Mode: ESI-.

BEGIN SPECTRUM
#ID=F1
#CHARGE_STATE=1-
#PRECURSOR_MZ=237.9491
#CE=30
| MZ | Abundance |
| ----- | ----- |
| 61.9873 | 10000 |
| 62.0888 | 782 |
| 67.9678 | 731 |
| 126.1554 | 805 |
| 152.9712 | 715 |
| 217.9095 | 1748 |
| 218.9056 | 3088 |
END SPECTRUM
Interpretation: Reads as inorganic or metal-containing ion. RT 1511 s.

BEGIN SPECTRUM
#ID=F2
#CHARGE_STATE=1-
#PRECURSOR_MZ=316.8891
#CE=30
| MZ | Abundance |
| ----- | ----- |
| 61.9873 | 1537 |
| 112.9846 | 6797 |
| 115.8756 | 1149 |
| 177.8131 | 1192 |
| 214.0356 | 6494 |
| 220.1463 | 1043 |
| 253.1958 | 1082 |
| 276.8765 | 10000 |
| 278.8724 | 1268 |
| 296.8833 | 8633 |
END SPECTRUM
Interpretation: Reads as inorganic or metal-containing ion. RT 1511 s.

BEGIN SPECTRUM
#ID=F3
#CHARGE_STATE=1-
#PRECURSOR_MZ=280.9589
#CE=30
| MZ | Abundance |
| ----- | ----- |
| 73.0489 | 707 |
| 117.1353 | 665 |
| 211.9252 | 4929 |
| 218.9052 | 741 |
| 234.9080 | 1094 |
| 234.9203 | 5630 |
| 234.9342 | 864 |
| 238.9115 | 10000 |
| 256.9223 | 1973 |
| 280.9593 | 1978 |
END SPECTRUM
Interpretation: Reads as inorganic or metal-containing ion. The spectrum may be mixed. RT 1511 s.

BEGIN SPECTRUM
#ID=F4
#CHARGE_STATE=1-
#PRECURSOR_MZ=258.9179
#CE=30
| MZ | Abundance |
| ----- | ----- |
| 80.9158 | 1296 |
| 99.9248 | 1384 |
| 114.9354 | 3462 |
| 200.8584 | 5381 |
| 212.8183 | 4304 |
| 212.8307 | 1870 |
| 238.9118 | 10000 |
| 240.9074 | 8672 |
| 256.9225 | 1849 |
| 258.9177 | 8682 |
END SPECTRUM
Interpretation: Reads as inorganic or metal-containing ion. RT 1511 s.

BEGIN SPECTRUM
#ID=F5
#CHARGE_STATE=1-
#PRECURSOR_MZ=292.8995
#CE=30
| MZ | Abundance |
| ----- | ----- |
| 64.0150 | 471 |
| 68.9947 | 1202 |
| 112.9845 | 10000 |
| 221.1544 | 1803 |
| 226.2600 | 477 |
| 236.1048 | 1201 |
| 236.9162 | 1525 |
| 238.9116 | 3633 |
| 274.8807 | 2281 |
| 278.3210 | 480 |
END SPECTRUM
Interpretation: Reads as inorganic or metal-containing ion. The spectrum may be mixed. RT 1512 s.

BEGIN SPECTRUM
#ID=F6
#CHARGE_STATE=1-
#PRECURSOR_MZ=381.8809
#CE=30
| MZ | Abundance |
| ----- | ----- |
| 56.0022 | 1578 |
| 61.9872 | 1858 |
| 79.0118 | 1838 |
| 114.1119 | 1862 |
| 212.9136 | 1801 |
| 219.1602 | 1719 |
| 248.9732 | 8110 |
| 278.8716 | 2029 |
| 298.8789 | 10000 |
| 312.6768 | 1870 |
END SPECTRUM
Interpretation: Reads as inorganic or metal-containing ion. RT 1512 s.

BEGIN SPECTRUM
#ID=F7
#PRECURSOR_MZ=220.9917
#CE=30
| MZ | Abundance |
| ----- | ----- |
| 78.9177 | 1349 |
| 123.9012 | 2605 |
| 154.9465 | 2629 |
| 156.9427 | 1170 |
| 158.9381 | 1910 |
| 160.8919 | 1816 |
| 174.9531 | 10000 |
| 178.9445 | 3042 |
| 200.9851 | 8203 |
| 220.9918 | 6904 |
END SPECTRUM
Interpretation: Reads as inorganic or metal-containing ion. The spectrum may be mixed. RT 1512 s.

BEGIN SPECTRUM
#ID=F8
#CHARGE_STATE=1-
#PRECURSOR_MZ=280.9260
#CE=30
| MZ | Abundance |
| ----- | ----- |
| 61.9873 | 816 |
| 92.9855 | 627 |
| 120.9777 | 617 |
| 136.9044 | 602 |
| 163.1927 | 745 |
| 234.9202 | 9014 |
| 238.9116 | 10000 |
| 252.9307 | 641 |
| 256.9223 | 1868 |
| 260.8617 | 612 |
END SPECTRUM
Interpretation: Reads as inorganic or metal-containing ion. The spectrum may be mixed. RT 1512 s.

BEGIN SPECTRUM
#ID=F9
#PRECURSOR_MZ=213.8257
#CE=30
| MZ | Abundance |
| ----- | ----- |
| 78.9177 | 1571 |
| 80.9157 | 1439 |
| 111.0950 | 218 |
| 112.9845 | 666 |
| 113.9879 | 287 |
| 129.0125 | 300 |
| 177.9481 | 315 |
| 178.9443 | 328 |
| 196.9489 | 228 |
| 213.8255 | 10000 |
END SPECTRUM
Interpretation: Reads as inorganic or metal-containing ion. RT 1512 s.

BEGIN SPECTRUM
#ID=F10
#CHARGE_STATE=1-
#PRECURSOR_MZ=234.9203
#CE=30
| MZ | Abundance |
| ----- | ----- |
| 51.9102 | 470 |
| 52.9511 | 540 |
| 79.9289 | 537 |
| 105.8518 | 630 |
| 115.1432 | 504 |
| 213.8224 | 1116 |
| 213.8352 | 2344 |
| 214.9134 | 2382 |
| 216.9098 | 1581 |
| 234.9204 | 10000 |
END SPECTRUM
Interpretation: Reads as inorganic or metal-containing ion. RT 1512 s.

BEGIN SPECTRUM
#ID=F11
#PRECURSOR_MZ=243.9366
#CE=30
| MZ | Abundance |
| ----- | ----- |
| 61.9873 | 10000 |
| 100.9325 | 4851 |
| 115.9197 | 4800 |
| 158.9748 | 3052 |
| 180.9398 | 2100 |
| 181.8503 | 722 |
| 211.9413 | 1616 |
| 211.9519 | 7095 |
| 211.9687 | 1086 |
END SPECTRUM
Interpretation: Reads as inorganic or metal-containing ion. The spectrum may be mixed. RT 1512 s.

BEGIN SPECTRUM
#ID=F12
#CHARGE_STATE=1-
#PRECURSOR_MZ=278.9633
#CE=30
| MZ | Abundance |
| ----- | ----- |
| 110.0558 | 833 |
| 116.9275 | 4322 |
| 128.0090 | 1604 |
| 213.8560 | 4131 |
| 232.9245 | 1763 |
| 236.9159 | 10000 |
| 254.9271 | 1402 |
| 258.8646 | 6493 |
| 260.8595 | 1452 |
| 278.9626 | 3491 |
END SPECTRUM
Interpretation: Reads as inorganic or metal-containing ion. The spectrum may be mixed. RT 1513 s.

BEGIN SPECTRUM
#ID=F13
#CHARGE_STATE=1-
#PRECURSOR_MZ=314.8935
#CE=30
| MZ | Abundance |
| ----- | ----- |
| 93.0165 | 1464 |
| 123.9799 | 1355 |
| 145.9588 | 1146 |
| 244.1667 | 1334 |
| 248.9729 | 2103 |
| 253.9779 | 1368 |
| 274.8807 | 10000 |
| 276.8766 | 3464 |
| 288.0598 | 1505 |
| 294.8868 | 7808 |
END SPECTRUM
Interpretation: Reads as inorganic or metal-containing ion. RT 1513 s.

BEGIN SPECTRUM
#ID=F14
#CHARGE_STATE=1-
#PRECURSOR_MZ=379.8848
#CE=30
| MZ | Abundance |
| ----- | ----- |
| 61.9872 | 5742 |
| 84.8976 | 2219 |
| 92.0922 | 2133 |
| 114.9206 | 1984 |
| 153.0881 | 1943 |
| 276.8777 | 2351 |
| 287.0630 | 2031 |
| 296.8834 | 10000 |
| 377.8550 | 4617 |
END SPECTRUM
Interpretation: Reads as inorganic or metal-containing ion. RT 1513 s.

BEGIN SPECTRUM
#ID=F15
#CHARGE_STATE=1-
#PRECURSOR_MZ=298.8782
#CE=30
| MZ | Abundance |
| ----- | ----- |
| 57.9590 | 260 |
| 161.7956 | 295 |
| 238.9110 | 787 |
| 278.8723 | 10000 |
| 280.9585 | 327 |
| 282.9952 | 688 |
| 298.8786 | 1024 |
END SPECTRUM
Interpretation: Reads as inorganic or metal-containing ion. The spectrum may be mixed. RT 1513 s.

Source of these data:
Acquired on: Thermo Q Exactive HF-X Orbitrap
Run type: pooled QC
Method: reversed phase C30, polarity switching
This injection: sample source: Plasma VLDL Fraction; chromatography: Reversed phase; Thermo Accucore C30 (150 x 2.1 mm, 2.6 µm); material: Blood (plasma)
Title: Lipidomics characterization from plasma VLDL fractions isolated from human PNPLA3 wild type and human PNPLA3(I148M) knock in mice.
